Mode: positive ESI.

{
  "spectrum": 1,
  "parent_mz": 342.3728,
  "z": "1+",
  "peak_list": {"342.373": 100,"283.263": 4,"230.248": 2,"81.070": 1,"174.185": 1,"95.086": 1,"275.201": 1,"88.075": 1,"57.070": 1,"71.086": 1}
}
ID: Best ion formula, uncertain: C22H48NO+. This spectrum alone may not be enough to confirm it. Observed at 4.4 min. Collision energy 30.

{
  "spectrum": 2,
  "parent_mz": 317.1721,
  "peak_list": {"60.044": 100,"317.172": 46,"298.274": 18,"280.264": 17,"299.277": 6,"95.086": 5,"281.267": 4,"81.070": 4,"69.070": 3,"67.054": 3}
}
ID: Composition C17H26NaO4+; not identified further. Another ion of the same compound would help confirm this. The spectrum may be mixed. Observed at 4.3 min. Collision energy 30.

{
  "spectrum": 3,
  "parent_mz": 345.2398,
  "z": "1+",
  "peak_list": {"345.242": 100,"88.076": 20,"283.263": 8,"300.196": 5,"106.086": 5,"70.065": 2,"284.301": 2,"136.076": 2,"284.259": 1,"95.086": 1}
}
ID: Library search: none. No formula scored well. Low-mass fragments fit 136.076 C8H10NO+, 106.086 C4H12NO2+, 95.086 C7H11+, 88.076 C4H10NO+, 70.065 C4H8N+. Observed at 4.3 min. Collision energy 30.

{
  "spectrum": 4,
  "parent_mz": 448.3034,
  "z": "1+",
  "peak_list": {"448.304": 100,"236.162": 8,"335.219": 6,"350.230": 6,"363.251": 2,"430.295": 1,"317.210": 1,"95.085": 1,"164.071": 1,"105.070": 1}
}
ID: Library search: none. Tentative formulas, best first: C24H43NNaO5+ (82% of fragment height). Low-mass fragments fit 105.070 C8H9+, 95.085 C7H11+. Observed at 4.4 min. Collision energy 30.

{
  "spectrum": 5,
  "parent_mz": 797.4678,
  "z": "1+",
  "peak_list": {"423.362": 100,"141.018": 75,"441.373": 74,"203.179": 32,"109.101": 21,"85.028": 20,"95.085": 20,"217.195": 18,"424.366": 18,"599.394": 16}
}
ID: [M+H]+ of C42H68O14; a weak lead is Soyasaponin III, CC1(C)CC(O)C2(C)CCC3(C)C(=CCC4C5(C)CCC(OC6OC(C(=O)O)C(O)C(O)C6OC6OC(CO)C(O)C(O)C6O)C(C)(CO)C5CCC43C)C2C1 or something close to it. Estimated probability 0.52. Observed at 4.4 min. Collision energy 30.
Annotated peaks: 599.394 C36H55O7+ | 441.373 C30H49O2+ | 423.362 C30H47O+ | 217.195 C16H25+ | 203.179 C15H23+ | 141.018 C6H5O4+ | 109.101 C8H13+ | 95.085 C7H11+ | 85.028 C4H5O2+
Chance of each structure for C42H68O14 [M+H]+: Soyasaponin III, CC1(C)CC(O)C2(C)CCC3(C)C(=CCC4C5(C)CCC(OC6OC(C(=O)O)C(O)C(O)C6OC6OC(CO)C(O)C(O)C6O)C(C)(CO)C5CCC43C)C2C1 (29%) | something else (71%)

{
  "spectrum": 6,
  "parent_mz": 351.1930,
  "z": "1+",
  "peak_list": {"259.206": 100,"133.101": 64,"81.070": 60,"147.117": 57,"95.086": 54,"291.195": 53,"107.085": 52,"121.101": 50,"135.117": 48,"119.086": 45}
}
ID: Best ion formula, uncertain: C18H32KO4+. Another ion of the same compound would help confirm this. Estimated probability 0.58. The spectrum may be mixed. Observed at 4.3 min. Collision energy 30.
Annotated peaks: 259.206 C18H27O+ | 147.117 C11H15+ | 135.117 C10H15+ | 133.101 C10H13+ | 121.101 C9H13+ | 119.086 C9H11+ | 107.085 C8H11+ | 95.086 C7H11+ | 81.070 C6H9+

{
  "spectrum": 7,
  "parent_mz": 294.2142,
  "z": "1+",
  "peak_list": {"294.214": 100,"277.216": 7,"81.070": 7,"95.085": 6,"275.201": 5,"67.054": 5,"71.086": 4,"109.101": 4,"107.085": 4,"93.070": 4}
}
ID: Composition C18H29O3+; not identified further. Class: Fatty Acyls. What was isolated is the M+1 isotope of that ion. Estimated probability 0.98. Observed at 4.4 min. Collision energy 30.

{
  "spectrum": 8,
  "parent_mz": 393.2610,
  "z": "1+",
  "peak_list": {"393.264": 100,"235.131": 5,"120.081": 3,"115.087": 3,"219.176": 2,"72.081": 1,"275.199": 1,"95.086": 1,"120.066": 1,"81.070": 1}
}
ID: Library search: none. No formula scored well. Low-mass fragments fit 120.081 C8H10N+, 120.066 C4H10NO3+, 115.087 C5H11N2O+, 95.086 C7H11+, 81.070 C6H9+, 72.081 C4H10N+. Observed at 4.3 min. Collision energy 30.

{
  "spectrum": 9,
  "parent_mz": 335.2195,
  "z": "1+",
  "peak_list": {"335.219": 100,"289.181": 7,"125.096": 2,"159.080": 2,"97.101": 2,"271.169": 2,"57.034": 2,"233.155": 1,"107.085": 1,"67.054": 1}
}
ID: Best ion formula, uncertain: C18H32NaO4+. Another ion of the same compound would help confirm this. Estimated probability 0.69. Observed at 4.3 min. Collision energy 30.
Annotated peaks: 335.219 precursor | 159.080 C11H11O+ | 125.096 C8H13O+ | 107.085 C8H11+ | 97.101 C7H13+ | 67.054 C5H7+ | 57.034 C3H5O+

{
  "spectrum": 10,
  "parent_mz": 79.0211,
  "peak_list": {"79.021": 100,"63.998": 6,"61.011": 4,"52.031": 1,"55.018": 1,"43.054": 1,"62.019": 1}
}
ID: Likely Dimethyl sulfoxide, C[S+](C)[O-] (C2H6OS, [M+H]+). Class: Sulfoxides. Estimated probability 0.84. Observed at 4.4 min. Collision energy 30.
Annotated peaks: 79.021 precursor | 61.011 C2H5S+
Chance of each structure for C2H6OS [M+H]+: Dimethyl sulfoxide, C[S+](C)[O-] (84%) | 2-Mercaptoethanol, OCCS (9%) | something else (7%)

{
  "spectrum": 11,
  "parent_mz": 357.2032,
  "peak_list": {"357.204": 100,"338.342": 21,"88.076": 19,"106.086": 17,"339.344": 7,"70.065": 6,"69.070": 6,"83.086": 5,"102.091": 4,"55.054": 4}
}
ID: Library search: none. No formula scored well. Low-mass fragments fit 106.086 C4H12NO2+, 102.091 C5H12NO+, 88.076 C4H10NO+, 83.086 C6H11+, 70.065 C4H8N+, 69.070 C5H9+, 55.054 C4H7+. The spectrum may be mixed. Observed at 4.3 min. Collision energy 30.

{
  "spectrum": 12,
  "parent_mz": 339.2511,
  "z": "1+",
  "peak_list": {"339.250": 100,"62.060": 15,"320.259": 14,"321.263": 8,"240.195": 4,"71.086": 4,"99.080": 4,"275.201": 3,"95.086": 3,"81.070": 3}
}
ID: Composition C18H36NaO4+; not identified further. This scan alone may not settle the call. Observed at 4.3 min. Collision energy 30.

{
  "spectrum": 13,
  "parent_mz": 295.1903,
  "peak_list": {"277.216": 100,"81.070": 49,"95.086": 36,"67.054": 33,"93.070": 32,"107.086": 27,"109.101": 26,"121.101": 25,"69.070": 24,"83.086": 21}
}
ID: Composition C17H27O4+; not identified further. Another ion of the same compound would help confirm this. Estimated probability 0.98. The spectrum may be mixed. Observed at 4.3 min. Collision energy 30.
Annotated peaks: 121.101 C9H13+ | 109.101 C8H13+ | 107.086 C8H11+ | 95.086 C7H11+ | 93.070 C7H9+ | 83.086 C6H11+ | 81.070 C6H9+ | 69.070 C5H9+ | 67.054 C5H7+

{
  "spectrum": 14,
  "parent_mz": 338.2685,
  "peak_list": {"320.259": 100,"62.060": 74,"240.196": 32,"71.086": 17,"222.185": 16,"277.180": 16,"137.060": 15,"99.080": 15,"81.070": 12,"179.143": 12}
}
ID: Likely the lipid NAE 18:3;O (C20H35NO3, [M+H]+). Estimated probability 0.79. Observed at 4.3 min. Collision energy 30.
Annotated peaks: 320.259 C20H34NO2+ | 240.196 C14H26NO2+ | 222.185 C14H24NO+ | 179.143 C12H19O+ | 137.060 C8H9O2+ | 99.080 C6H11O+ | 81.070 C6H9+ | 71.086 C5H11+ | 62.060 C2H8NO+

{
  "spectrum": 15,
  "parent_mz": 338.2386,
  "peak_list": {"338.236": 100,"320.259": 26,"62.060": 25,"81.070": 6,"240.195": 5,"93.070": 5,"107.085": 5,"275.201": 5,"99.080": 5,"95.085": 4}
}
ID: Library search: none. No formula scored well. Low-mass fragments fit 107.085 C8H11+, 99.080 C6H11O+, 95.085 C7H11+, 93.070 C7H9+, 81.070 C6H9+, 62.060 C2H8NO+. Observed at 4.3 min. Collision energy 30.

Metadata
Organism or sample type: Medicago sativa (alfalfa silage)
MS platform: Thermo Orbitrap Exploris 120
Method: positive mode
Treatment: no inoculation (water spray control)
Material: alfalfa silage
Sample: sample source: CK Silage; chromatography: Reversed phase; Phenomenex Kinetex HILIC (50 x 2.1 mm, 2.6 μm); factor: No inoculation
Data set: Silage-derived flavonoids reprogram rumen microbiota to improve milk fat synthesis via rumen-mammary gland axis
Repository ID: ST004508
